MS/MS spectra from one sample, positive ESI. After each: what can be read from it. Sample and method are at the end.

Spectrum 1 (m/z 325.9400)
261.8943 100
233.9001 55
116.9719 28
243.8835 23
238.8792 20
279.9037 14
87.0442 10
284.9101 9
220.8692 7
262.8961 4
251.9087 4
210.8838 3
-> Likely inorganic or metal-containing ion. tR 6.7 min.

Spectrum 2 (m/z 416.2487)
89.0597 100 (C4H9O2+)
73.0287 87 (C3H5O2+)
133.0858 62 (C6H13O3+)
371.2270 9 (C16H35O9+ (CH3NO lost))
133.8582 8
380.0401 7
356.6906 7
147.9062 7
59.0862 6 (C4H11+)
115.8553 6
54.9727 5
-> C17H38NO10+; most likely C17H34O10 as [M+NH4]+. No structure assigned. Likely class: Carboxylic acids and derivatives. tR 6.7 min.
Possible structures for C17H34O10 [M+NH4]+ (probability): O=COCCOCCOCCOCCOCCOCCOCCOCCO (in silico) (21%) | none of these (79%)

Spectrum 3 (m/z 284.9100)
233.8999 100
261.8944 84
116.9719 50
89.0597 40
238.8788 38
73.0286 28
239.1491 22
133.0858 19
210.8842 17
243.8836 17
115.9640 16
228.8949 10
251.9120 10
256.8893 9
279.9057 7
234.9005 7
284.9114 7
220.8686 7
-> Likely inorganic or metal-containing ion. tR 6.7 min.

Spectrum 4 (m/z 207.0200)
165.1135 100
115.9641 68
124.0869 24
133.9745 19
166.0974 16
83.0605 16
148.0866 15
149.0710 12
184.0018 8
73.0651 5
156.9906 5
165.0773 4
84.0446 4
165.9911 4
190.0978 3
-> No confident formula. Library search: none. tR 6.7 min.

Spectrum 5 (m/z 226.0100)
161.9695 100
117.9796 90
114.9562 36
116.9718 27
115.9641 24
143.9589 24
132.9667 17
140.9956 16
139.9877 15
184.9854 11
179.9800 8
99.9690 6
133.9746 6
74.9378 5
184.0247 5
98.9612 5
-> Likely inorganic or metal-containing ion. tR 6.7 min.

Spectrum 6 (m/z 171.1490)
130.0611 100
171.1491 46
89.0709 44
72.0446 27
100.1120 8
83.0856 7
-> C9H19N2O+; most likely C9H18N2O as [M+H]+. No structure assigned. tR 6.7 min.

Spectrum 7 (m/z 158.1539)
158.1539 100 (C9H20NO+ precursor)
112.1120 83 (C7H14N+ (C2H6O lost))
102.0913 38 (C5H12NO+ (C4H8 lost))
86.0964 34 (C5H12N+ (C4H8O lost))
56.0499 20 (C3H6N+)
100.0756 16 (C5H10NO+ (C4H10 lost))
102.0547 15
99.0806 14 (C6H11O+ (C3H9N lost))
57.0704 12 (C4H9+)
69.0701 10 (C5H9+ (C4H11NO lost))
72.0810 10 (C4H10N+ (C5H10O lost))
130.1227 7 (C7H16NO+ (C2H4 lost))
60.0449 5 (C2H6NO+ (C7H14 lost))
117.9595 3
70.0656 3
113.1154 3
-> C9H20NO+; most likely C9H19NO as [M+H]+. No structure assigned. tR 6.7 min.

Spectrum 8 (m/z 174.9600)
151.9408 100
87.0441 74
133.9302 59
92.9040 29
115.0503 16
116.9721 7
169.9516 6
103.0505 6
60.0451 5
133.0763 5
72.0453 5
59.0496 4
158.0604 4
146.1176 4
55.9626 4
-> Likely inorganic or metal-containing ion. tR 6.8 min.

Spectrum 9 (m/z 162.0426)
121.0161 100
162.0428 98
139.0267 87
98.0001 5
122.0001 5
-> Probably not a sample metabolite as such: calcium adduct ion, CaC2H10N4O2+. tR 6.8 min.

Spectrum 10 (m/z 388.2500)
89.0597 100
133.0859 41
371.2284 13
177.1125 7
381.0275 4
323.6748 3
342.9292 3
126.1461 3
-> Low-mass fragments fit 133.0859 C6H13O3+, 89.0597 C4H9O2+. Possible markers: 133.0859 (polyethylene glycol unit), 89.0597 (polyethylene glycol unit). Candidate ion formulas, none certain: C20H38NO4S+, score 0.49. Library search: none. tR 6.8 min.

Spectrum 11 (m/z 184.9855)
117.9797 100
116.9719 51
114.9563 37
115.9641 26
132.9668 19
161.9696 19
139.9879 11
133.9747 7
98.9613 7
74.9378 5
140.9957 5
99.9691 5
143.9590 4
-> Likely inorganic or metal-containing ion. tR 6.8 min.

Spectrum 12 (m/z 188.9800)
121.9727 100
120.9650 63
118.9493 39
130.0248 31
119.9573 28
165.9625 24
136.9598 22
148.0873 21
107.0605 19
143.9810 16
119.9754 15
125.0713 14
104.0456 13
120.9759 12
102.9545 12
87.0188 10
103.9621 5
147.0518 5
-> Likely inorganic or metal-containing ion. A better scan would help confirm this. tR 6.8 min.

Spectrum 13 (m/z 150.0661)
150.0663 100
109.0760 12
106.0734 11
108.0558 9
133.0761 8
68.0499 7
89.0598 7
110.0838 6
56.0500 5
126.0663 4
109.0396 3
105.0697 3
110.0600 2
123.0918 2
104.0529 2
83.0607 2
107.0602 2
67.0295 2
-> Best ion formula, uncertain: C7H8N3O+. tR 6.8 min.

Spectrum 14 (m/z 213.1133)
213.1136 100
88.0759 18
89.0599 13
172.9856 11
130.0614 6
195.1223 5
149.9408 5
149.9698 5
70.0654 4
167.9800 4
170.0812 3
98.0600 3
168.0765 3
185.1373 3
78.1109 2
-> Likely inorganic or metal-containing ion. A better scan would help confirm this. tR 6.8 min.

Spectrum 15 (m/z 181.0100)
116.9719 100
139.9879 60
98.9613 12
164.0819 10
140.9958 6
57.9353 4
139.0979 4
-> Likely inorganic or metal-containing ion. A better scan would help confirm this. tR 6.8 min.

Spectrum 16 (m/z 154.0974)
126.0662 100 (C5H8N3O+ (C2H4 lost))
154.0973 89 (C7H12N3O+ precursor)
89.0020 36
101.0112 32
98.0073 17
90.0008 14
112.0505 12 (C4H6N3O+ (C3H6 lost))
117.9594 10
70.0652 9 (C4H8N+ (C3H4N2O lost))
113.0707 9 (C5H9N2O+ (C2H3N lost))
99.0059 9
112.0871 8 (C5H10N3+ (C2H2O lost))
119.9569 6
112.0178 5
102.0101 5
135.9699 5
85.0396 5 (C3H5N2O+ (C4H7N lost))
111.0664 5
-> C7H12N3O+; most likely C7H11N3O as [M+H]+. No structure assigned. tR 6.8 min.

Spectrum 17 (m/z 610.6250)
282.2784 100 (C18H36NO+)
310.3085 93
281.2945 35 (C18H37N2+)
309.3260 24 (C20H41N2+)
565.5679 22 (C36H73N2O2+ (C2H7N lost))
299.3056 10 (C18H39N2O+)
158.0633 7
478.4347 7
327.3374 6 (C20H43N2O+)
192.0410 6
163.8305 5
258.0697 5
-> Best ion formula, uncertain: C38H80N3O2+. This ion alone may not settle the call. tR 6.8 min.

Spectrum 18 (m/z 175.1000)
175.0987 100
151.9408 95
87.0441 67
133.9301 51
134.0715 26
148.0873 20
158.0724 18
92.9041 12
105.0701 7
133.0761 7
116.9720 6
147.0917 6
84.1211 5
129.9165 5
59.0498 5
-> Low-mass fragments fit 148.0873 C8H10N3+, 134.0715 C7H8N3+, 105.0701 C8H9+. No confident formula. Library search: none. tR 6.8 min.

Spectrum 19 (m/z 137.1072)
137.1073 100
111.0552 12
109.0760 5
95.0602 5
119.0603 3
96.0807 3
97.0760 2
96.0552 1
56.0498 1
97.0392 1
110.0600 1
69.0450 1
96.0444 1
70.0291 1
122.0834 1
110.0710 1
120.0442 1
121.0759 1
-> Ion formula C8H13N2+; adduct and structure open. tR 6.8 min.

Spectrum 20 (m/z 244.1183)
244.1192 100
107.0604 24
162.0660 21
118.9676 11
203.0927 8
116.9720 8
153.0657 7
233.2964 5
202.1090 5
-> Losses from the precursor: C2H2O to 202.1090. Low-mass fragments fit 107.0604 C6H7N2+. No confident formula. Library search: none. tR 6.8 min.

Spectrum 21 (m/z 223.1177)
73.0287 100 (C3H5O2+)
89.0597 46 (C4H9O2+)
164.0813 30
133.0859 16 (C6H13O3+ (C3H6O3 lost))
163.0865 6
113.9640 6
155.9746 6
180.1137 5
181.1096 5
195.1221 5 (C8H19O5+ (CO lost))
182.0940 5
164.1182 4
64.9778 3
141.9585 3
165.0760 3
-> [M+H]+ of C9H18O6; best candidate, uncertain: 2-[2-[2-(2-hydroxyethoxy)ethoxy]ethoxy]ethyl formate, O=COCCOCCOCCOCCO. A better scan would help confirm this. tR 6.8 min.
Possible structures for C9H18O6 [M+H]+ (probability): 2-[2-[2-(2-hydroxyethoxy)ethoxy]ethoxy]ethyl formate, O=COCCOCCOCCOCCO (58%) | none of these (42%)

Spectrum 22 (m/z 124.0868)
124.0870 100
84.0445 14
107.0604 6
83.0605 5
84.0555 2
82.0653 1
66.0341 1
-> Ion formula C6H10N3+; adduct and structure open. tR 6.8 min.

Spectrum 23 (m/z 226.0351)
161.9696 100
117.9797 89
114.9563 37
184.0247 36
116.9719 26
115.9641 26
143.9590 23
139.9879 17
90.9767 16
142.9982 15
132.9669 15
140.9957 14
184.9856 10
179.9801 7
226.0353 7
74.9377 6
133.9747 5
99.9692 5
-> Likely inorganic or metal-containing ion. tR 6.9 min.

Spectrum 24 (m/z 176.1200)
176.1181 100 (C10H14N3+ precursor)
87.0441 17
136.0994 13 (C8H12N2+•)
135.0917 10 (C8H11N2+ (C2H3N lost))
134.0712 10 (C7H8N3+ (C3H6 lost))
153.9365 5
158.0712 5
148.0870 5 (C8H10N3+ (C2H4 lost))
136.0879 4
133.0756 4 (C8H9N2+ (C2H5N lost))
135.0666 4
137.0949 3
91.0545 3 (C7H7+ (C3H7N3 lost))
159.0926 3 (C10H11N2+ (NH3 lost))
118.0642 2 (C8H8N+ (C2H6N2 lost))
81.0958 2
113.9897 2
105.0703 2 (C8H9+ (C2H5N3 lost))
-> Best ion formula, uncertain: C10H14N3+. tR 6.9 min.

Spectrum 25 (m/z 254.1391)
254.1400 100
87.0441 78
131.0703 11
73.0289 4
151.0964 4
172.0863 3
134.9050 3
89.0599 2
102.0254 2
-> Low-mass fragments fit 131.0703 C6H11O3+, 87.0441 C4H7O2+. No confident formula. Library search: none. tR 6.9 min.

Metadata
Mass spectrometer: Q Exactive
Study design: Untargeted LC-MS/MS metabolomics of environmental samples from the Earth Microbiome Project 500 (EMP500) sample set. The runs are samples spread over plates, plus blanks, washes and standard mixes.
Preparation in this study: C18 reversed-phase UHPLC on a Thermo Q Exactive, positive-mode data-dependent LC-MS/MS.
Run details: material: standard mix; run type: standard; method: C18 reversed-phase UHPLC, Q Exactive, positive mode
Data set: EMP 500 Metabolomics
Repository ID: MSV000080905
